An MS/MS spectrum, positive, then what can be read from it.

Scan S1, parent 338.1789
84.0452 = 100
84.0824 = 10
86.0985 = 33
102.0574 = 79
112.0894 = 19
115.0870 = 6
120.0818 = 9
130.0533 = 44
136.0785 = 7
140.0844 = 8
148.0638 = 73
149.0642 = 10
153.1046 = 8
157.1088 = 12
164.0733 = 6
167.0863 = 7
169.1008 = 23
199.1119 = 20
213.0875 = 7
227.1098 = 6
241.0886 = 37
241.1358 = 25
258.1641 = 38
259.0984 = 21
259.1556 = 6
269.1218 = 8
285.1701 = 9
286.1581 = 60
Fragments with one fitting formula: 115.0870 C5H11N2O+, 84.0452 C4H6NO+. RT = 0.5 min

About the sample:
Study organism: Homo sapiens
Mass spectrometer: maXis
Extract: SPE, 100% methanol elution
Material: culture supernatant
Medium: brain heart infusion broth
Strain: Clostridium bolteae WAL-14578
Method: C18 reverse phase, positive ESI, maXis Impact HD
Setting: anaerobic
Data set: HMP cultures full set
Keywords: bacteria, cultures, gut
Repository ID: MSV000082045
